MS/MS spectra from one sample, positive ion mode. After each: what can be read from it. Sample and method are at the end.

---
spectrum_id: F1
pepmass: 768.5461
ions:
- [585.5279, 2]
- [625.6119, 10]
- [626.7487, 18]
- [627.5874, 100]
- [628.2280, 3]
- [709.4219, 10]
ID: The ion is C43H77NO8P+. What was isolated is the M+2 isotope of that ion. RT = 1180 s

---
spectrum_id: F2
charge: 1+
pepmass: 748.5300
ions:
- [184.0379, 63, "C4H11NO5P+"]
- [185.0771, 11]
- [359.2681, 31]
- [388.3496, 3]
- [390.2816, 100, "C27H36NO+"]
- [607.5294, 3]
- [624.6813, 3]
- [729.8943, 3]
- [730.6110, 14]
ID: Tentative composition C43H75NO7P+. RT = 1169 s

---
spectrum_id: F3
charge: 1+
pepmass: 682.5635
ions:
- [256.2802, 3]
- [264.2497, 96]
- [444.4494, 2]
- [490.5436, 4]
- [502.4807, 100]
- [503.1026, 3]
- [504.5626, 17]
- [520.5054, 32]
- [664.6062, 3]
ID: The ion is C40H76NO7+. This scan alone may not settle the call. RT = 1171 s

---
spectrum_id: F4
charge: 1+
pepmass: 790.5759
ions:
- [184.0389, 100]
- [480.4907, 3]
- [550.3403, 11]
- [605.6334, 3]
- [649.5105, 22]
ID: Tentative composition C46H81NO7P+. This scan alone may not settle the call. RT = 1168 s

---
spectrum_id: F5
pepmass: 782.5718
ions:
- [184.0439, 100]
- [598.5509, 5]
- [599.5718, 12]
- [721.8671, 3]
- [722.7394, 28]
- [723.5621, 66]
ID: Tentative composition C44H81NO8P+. Class: Glycerophospholipids. This scan alone may not settle the call. RT = 1166 s

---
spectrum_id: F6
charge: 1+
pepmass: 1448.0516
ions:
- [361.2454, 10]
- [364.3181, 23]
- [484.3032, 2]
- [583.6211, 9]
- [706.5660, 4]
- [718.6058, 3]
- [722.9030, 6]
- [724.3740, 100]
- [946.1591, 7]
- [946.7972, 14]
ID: Tentative composition C82H149N2O14P2+. This ion alone may not settle the call. Much of the strong signal is not assigned to this ion. RT = 1233 s

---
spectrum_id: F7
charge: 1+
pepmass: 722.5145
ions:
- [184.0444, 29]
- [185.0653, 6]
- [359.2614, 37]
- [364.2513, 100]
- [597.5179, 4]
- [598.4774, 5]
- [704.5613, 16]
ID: Tentative composition C41H73NO7P+. RT = 1161 s

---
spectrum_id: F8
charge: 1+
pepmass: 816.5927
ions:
- [184.0397, 100, "C11H6NO2+"]
- [506.4367, 4]
- [550.3383, 17]
- [631.5607, 3]
- [675.5386, 31, "C45H71O4+"]
- [798.7047, 2]
ID: Tentative composition C48H83NO7P+. RT = 1185 s

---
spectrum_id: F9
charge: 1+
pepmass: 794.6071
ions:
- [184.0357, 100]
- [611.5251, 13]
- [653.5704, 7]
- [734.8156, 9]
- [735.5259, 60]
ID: Tentative composition C46H85NO7P+. This scan alone may not settle the call. RT = 1222 s

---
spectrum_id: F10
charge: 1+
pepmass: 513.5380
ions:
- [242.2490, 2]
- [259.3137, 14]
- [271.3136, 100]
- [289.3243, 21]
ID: Likely inorganic or metal-containing ion. This scan alone may not settle the call. RT = 1201 s

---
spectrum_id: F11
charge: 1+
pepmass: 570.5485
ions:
- [93.0701, 3, "C7H9+"]
- [95.0859, 26, "C7H11+"]
- [96.0922, 2]
- [97.1020, 7, "C7H13+"]
- [98.1046, 1]
- [102.1330, 1]
- [103.1392, 2]
- [107.0860, 3, "C8H11+"]
- [109.1016, 16, "C8H13+"]
- [110.1079, 2]
- [111.0810, 1, "C7H11O+"]
- [111.1175, 7, "C8H15+"]
- [115.1391, 1]
- [117.1552, 1]
- [118.1610, 1]
- [121.1017, 11, "C9H13+"]
- [122.1077, 1]
- [123.1174, 9, "C9H15+"]
- [125.1332, 3, "C9H17+"]
- [130.1611, 1]
- [135.1174, 12, "C10H15+"]
- [137.1332, 4, "C10H17+"]
- [139.1122, 1]
- [144.1770, 2]
- [149.1330, 5, "C11H17+"]
- [151.1488, 2, "C11H19+"]
- [153.1281, 2, "C10H17O+"]
- [158.1927, 2]
- [163.1487, 2, "C12H19+"]
- [165.1643, 1]
- [172.2089, 2]
- [207.2115, 2, "C15H27+"]
- [225.2223, 17, "C15H29O+"]
- [254.2870, 7]
- [272.2977, 18]
- [570.5498, 100, "C35H72NO4+ (precursor)"]
ID: Tentative composition C35H72NO4+. This scan alone may not settle the call. RT = 1212 s

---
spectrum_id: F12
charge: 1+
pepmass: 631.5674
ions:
- [91.0545, 3]
- [93.0701, 7, "C7H9+"]
- [95.0859, 57, "C7H11+"]
- [97.0652, 13, "C6H9O+"]
- [97.1016, 22, "C7H13+"]
- [105.0699, 3]
- [107.0859, 9, "C8H11+"]
- [109.1016, 37, "C8H13+"]
- [111.1173, 12, "C8H15+"]
- [119.0860, 6, "C9H11+"]
- [121.1017, 13, "C9H13+"]
- [123.1173, 22, "C9H15+"]
- [125.1330, 4]
- [133.1018, 9, "C10H13+"]
- [135.1173, 7, "C10H15+"]
- [137.1331, 10, "C10H17+"]
- [147.1175, 6, "C11H15+"]
- [149.1332, 3]
- [151.1487, 5, "C11H19+"]
- [161.1332, 11, "C12H17+"]
- [165.1646, 3]
- [175.1488, 7, "C13H19+"]
- [177.1644, 3]
- [179.1811, 2]
- [189.1648, 2]
- [191.1806, 4]
- [207.2113, 4]
- [249.2598, 2]
- [267.2693, 11, "C18H35O+"]
- [273.2589, 10, "C20H33+"]
- [285.2804, 3]
- [339.2935, 3]
- [341.3065, 100, "C21H41O3+"]
- [395.3176, 11, "C24H43O4+"]
- [631.5674, 79, "C41H75O4+ (precursor)"]
ID: C41H75O4+; most likely C41H76O5 as [M+H-H2O]+. No structure assigned. Class: Glycerolipids. RT = 1180 s

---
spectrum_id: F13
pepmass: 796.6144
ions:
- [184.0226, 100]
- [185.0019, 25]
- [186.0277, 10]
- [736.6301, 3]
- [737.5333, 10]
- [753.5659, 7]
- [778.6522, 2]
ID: Tentative composition C46H85NO7P+. What was isolated is the M+2 isotope of that ion. RT = 1226 s

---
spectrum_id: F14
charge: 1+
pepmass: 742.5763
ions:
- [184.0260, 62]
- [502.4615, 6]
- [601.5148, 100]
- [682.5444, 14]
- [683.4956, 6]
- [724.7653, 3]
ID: Tentative composition C42H81NO7P+. This scan alone may not settle the call. RT = 1227 s

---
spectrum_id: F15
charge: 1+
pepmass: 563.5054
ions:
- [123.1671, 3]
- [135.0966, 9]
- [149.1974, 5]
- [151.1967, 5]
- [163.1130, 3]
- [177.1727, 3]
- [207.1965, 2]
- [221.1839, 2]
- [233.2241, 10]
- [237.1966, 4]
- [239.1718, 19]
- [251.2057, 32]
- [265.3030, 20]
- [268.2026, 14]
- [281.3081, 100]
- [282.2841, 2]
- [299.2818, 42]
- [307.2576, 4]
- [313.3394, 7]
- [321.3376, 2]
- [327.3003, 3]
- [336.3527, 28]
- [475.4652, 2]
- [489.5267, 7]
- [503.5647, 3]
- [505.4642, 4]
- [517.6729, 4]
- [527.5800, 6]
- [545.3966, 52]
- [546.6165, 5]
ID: The ion is C36H67O4+. This scan alone may not settle the call. Much of the strong signal is not assigned to this ion. RT = 1220 s

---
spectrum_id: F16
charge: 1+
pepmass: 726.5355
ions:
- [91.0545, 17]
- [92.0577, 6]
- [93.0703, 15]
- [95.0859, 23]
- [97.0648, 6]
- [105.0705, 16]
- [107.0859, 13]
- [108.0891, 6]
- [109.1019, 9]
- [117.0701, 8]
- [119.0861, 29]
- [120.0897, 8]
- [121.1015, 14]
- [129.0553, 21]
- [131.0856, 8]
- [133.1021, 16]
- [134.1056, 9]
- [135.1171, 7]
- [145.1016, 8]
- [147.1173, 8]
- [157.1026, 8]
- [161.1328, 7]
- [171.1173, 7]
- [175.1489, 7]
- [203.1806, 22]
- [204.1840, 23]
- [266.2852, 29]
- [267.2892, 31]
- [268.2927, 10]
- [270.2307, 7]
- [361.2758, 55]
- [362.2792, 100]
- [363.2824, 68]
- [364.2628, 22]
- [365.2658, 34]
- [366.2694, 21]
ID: Low-mass fragments fit 171.1173 C13H15+, 161.1328 C12H17+, 147.1173 C11H15+, 145.1016 C11H13+, 135.1171 C10H15+, 133.1021 C10H13+, 131.0856 C10H11+, 129.0553 C6H9O3+, 121.1015 C9H13+, 119.0861 C9H11+, 117.0701 C9H9+, 109.1019 C8H13+, 107.0859 C8H11+, 105.0705 C8H9+, 95.0859 C7H11+, 93.0703 C7H9+, 91.0545 C7H7+. Often a marker: 91.0545 (benzyl or tropylium); isomers are possible. RT = 1230 s

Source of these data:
Organism: Homo sapiens
Instrument: LTQ Orbitrap Velos
Sample: material: cells; strain: HEK293T-ACE2; time: 24 h; treatment: SARS-CoV-2 infection (USA-WA1/2020)
Dataset: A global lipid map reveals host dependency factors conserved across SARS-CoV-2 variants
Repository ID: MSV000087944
